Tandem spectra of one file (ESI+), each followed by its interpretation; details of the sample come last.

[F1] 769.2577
strong (>30%): 123.0443 [C7H7O2+] 139.0389 [C7H7O3+] 185.0808 [C9H13O4+] 291.0859 [C15H15O6+]
medium (5-30%): 140.0441 147.0439 [C9H7O2+] 153.0547 [C8H9O3+] 165.0545 [C9H9O3+] 207.0650 [C11H11O4+] 292.0891 397.1468
weak (<5%): 181.0517 186.0867 273.0803
Annotation: Tentative composition C35H45O19+. Observed at 109 s.

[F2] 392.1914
strong (>30%): 149.0233 [C8H5O3+] 163.0752 [C10H11O2+] 167.0702 [C9H11O3+] 195.1015 [C11H15O3+] 213.1120 [C11H17O4+]
medium (5-30%): 107.0495 [C7H7O+] 135.0804 150.0267 167.0338 [C8H7O4+] 168.0734 214.1153
weak (<5%): 85.0290 [C4H5O2+] 164.0786 196.1047
Annotation: Tentatively Dihydrosyringin, COc1cc(CCCO)cc(OC)c1OC1OC(CO)C(O)C(O)C1O or a related isomer (C17H26O9, [M+NH4]+). Likely class: Organooxygen compounds. Observed at 109 s.
Ranked candidates for C17H26O9 [M+NH4]+: Dihydrosyringin, COc1cc(CCCO)cc(OC)c1OC1OC(CO)C(O)C(O)C1O (62%); other (38%)

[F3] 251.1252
strong (>30%): 251.1251 [C12H20NaO4+ (precursor)]
medium (5-30%): 89.0602 [C4H9O2+] 103.0757 [C5H11O2+] 133.0860 [C6H13O3+] 173.0812 [C8H13O4+ (loss of C4H7Na)] 217.1103
weak (<5%): 99.0445 [C5H7O2+] 143.0703 [C7H11O3+] 147.1015 [C7H15O3+] 155.0701 [C8H11O3+ (loss of C4H9NaO)] 191.0703 192.0779 223.0967 235.0962
Annotation: Ion C12H20NaO4+, likely [M+Na]+ of C12H20O4; structure open. A better scan would help confirm this. Observed at 109 s.

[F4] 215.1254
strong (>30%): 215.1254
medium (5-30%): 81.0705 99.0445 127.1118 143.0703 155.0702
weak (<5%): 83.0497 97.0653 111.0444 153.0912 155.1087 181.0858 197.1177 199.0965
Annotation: Composition C7H15N6O2+; not identified further. Possibly formed in the source. Observed at 110 s.

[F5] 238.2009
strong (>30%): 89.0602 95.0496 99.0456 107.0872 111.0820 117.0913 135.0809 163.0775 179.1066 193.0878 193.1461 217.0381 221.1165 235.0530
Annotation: Tentative composition C11H28NO4+. A better scan would help confirm this. Some main peaks are unassigned, so the spectrum may be mixed. Observed at 111 s.

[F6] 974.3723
strong (>30%): 185.0808 [C9H13O4+]
medium (5-30%): 97.0299 115.0395 [C5H7O3+] 133.0513 153.0545 [C8H9O3+] 186.0841 194.0578 197.0810 [C10H13O4+] 209.0807 [C11H13O4+] 227.0914 [C11H15O5+] 263.0911 [C14H15O5+] 281.1018 [C14H17O6+] 317.1225 [C14H21O8+] 498.1488 [C36H20NO2+]
Annotation: Tentative composition C40H64NO26+. Observed at 113 s.

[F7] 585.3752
strong (>30%): 102.0917 [C5H12NO+] 202.1072 [C9H16NO4+] 585.3742 [C30H53N2O9+ (precursor)]
medium (5-30%): 84.0814 [C5H10N+] 103.0949 123.1170 [C9H15+] 128.1069 [C7H14NO+] 284.1851 [C15H26NO4+] 385.2692 [C20H37N2O5+]
weak (<5%): 81.0704 [C6H9+] 184.1693 [C11H22NO+] 285.1892 302.1948 402.2115 [C19H32NO8+]
Annotation: Tentative composition C30H53N2O9+. Observed at 116 s.
Ranked candidates for C30H52N2O9 [M+H]+: CC1(C)CC(OC(=O)CCC(=O)OC2CC(C)(C)N(CCOC(=O)CCC(=O)O)C(C)(C)C2)CC(C)(C)N1CCO (in silico) (10%); other (90%)

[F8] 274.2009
strong (>30%): 95.0496 [C6H7O+] 99.0445 [C5H7O2+] 153.0910 211.1328 [C12H19O3+ (loss of C2H9NO)]
medium (5-30%): 98.9769 109.0651 [C7H9O+] 151.1117 154.0965 158.9987 169.1222 [C10H17O2+] 184.0491 193.0517 212.1364 229.1432 [C12H21O4+ (loss of C2H7N)]
Annotation: Ion C14H28NO4+, likely [M+NH4]+ of C14H24O4; structure open. Observed at 117 s.

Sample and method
Listed for the study as a whole: Homo sapiens, environmental samples
MS platform: Orbitrap (Q-Exactive)
Study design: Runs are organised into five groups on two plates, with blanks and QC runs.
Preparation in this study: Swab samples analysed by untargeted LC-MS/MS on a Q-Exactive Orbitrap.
Sample metadata: material: swab
MassIVE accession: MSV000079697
